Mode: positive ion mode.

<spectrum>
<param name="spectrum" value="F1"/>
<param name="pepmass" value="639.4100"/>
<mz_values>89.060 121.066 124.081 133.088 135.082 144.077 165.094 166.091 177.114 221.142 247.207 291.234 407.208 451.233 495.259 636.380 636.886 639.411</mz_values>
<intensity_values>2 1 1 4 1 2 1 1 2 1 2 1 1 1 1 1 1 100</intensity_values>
<label>"C4H9O2+" "C8H9O+" "" "C6H13O3+" "C9H11O+" "" "" "" "C8H17O4+" "C10H21O5+" "" "" "C20H32NaO7+" "C22H36NaO8+ (loss of C11H24O2)" "C24H40NaO9+ (loss of C9H20O)" "" "" "C33H60NaO10+ precursor"</label>
</spectrum>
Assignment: Tentatively Nonoxynol-9, CCCCCCCCCc1ccc(OCCOCCOCCOCCOCCOCCOCCOCCOCCO)cc1 (C33H60O10, [M+Na]+). Class: Phenol ethers. Estimated probability 0.62. Retention 428 s.
Structure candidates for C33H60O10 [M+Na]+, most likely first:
Nonoxynol-9, CCCCCCCCCc1ccc(OCCOCCOCCOCCOCCOCCOCCOCCOCCO)cc1, p=62%
CCC(C)CC(C)(CC)c1ccc(OCCOCCOCCOCCOCCOCCOCCOCCOCCO)cc1, p=5%
not listed, p=33%

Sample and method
Organism or sample type: Homo sapiens
Instrument: maXis
Preparation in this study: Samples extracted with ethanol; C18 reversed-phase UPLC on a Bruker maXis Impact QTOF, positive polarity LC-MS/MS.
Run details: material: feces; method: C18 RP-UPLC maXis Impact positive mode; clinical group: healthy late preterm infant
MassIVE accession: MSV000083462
